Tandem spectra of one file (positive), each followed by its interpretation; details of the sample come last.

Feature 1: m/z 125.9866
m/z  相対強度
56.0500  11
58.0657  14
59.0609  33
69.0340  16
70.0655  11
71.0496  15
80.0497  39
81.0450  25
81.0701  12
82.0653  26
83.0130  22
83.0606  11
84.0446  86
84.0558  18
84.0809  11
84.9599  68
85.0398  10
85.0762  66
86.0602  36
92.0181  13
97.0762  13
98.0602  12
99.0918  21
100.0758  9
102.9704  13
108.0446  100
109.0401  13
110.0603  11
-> Unassigned. Observed at 4.1 min.

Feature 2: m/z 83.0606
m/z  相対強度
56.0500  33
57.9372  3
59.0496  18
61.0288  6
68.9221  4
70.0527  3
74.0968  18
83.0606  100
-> [M+H]+ of C4H6N2; best candidate, uncertain: Fomepizole, Cc1cn[nH]c1. Observed at 4.1 min.

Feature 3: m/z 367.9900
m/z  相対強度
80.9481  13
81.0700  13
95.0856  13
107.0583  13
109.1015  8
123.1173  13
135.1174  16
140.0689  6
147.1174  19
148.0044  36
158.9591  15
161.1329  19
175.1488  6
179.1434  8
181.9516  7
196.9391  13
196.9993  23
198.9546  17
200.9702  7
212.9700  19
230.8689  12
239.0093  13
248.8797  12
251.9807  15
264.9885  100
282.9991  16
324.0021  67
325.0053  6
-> Likely iron adduct ion: FeC9H14NO11+. This scan alone may not settle the call. Observed at 4.1 min.

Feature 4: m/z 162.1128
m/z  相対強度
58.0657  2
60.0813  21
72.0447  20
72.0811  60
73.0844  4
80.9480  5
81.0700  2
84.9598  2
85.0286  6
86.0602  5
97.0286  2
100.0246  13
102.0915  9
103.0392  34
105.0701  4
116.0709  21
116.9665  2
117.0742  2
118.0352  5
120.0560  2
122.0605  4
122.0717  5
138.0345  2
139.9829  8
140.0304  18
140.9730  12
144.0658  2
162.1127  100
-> Tentative formulas, best first: C7H16NO3+ 0.53. If C7H16NO3+: peaks explained: 116.0709 C5H10NO2+, 103.0392 C4H7O3+, 102.0915 C5H12NO+, 86.0602 C4H8NO+, 85.0286 C4H5O2+, 72.0811 C4H10N+, 72.0447 C3H6NO+, 60.0813 C3H10N+. Mass differences fit C2H6O to 116.0709, C3H9N to 103.0392, C2H4O2 to 102.0915. Observed at 4.2 min.

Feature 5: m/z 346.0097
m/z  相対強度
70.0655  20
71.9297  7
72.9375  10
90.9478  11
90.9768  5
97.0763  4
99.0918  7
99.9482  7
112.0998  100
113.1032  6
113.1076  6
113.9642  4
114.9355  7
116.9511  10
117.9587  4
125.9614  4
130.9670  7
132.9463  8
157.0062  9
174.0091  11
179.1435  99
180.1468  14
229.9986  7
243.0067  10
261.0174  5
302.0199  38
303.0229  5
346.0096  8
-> Likely iron adduct ion: FeC10H14N2O8+. Observed at 4.2 min.

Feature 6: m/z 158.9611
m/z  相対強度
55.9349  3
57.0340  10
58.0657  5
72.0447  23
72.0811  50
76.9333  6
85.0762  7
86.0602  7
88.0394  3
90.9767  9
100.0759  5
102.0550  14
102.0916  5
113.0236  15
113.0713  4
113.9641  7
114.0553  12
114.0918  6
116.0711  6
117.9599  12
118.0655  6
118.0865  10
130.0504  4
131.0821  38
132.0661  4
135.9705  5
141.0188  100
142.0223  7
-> Unassigned. Observed at 4.2 min.

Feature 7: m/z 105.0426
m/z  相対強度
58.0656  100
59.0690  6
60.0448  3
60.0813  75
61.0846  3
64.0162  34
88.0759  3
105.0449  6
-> The ion is C4H6N2Na+. Another ion of the same compound would help confirm this. Observed at 4.3 min.

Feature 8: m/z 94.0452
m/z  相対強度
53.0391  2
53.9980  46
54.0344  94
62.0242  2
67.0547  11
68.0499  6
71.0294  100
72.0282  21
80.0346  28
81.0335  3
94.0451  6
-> No annotation. Observed at 4.3 min.

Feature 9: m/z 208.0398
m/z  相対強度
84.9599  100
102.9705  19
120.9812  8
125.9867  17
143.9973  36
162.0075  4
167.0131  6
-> Likely calcium adduct ion: CaC7H10N3O2+. Observed at 4.3 min.

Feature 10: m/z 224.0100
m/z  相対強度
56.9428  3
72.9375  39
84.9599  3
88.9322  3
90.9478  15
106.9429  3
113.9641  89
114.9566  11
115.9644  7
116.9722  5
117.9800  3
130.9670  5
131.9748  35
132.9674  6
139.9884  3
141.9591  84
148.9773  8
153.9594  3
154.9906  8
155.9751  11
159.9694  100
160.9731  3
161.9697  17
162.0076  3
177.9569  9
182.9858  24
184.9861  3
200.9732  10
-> Likely inorganic or metal-containing ion. Observed at 4.3 min.

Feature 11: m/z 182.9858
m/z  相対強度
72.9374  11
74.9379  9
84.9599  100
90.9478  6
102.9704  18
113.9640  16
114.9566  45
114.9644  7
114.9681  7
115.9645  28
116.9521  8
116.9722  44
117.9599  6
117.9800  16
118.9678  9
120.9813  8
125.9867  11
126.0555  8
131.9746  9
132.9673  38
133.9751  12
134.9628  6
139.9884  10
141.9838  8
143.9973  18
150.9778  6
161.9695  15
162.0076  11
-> Likely inorganic or metal-containing ion. Observed at 4.3 min.

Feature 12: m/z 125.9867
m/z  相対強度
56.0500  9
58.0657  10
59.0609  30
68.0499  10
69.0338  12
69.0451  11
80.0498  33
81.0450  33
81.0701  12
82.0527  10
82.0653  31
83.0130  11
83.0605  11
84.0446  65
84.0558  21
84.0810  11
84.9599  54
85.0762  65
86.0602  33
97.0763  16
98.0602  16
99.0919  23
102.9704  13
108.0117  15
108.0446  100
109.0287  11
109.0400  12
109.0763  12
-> No confident match or formula. Observed at 4.3 min.

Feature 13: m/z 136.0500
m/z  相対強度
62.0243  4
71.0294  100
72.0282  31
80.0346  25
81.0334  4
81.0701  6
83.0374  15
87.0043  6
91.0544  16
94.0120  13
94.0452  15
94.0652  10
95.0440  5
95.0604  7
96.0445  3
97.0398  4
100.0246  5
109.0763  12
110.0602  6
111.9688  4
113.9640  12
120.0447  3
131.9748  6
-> Low-mass fragments fit 81.0701 C6H9+. Observed at 4.4 min.

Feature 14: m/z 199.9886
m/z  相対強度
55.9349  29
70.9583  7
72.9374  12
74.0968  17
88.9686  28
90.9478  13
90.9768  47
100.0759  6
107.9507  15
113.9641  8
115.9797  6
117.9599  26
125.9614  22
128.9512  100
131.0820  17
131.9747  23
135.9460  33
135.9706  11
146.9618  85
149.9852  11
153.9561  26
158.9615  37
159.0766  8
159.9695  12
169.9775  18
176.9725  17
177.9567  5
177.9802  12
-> Likely inorganic or metal-containing ion. Observed at 4.4 min.

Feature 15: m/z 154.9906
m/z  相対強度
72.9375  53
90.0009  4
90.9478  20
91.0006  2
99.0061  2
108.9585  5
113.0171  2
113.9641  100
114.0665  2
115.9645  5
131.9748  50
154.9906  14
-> Likely inorganic or metal-containing ion. Observed at 4.4 min.

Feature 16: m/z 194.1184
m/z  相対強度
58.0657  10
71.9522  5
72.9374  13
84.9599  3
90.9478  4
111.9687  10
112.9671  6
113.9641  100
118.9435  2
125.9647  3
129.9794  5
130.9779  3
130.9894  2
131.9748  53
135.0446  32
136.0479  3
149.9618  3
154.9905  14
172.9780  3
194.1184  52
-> Ion formula probably C11H16NO2+. This scan alone may not settle the call. Some main peaks are unassigned, so the spectrum may be mixed. Observed at 4.4 min.

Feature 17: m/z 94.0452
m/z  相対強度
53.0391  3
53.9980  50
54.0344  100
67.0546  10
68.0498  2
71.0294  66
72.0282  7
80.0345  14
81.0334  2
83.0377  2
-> Unassigned. Observed at 4.4 min.

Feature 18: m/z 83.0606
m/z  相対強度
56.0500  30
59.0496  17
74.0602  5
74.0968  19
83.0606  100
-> [M+H]+ of C4H6N2; best candidate, uncertain: Fomepizole, Cc1cn[nH]c1. Observed at 4.5 min.

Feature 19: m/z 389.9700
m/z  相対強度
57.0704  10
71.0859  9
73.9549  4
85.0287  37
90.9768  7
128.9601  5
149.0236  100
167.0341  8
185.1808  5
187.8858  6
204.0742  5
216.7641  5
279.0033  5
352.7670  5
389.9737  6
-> Low-mass fragments fit 85.0287 C4H5O2+, 71.0859 C5H11+, 57.0704 C4H9+. Observed at 4.5 min.

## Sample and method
Organism or sample type: Mus musculus
Instrument: Q Exactive
Preparation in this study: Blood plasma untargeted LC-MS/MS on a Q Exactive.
Material: blood plasma
Time: 10 weeks
Dataset: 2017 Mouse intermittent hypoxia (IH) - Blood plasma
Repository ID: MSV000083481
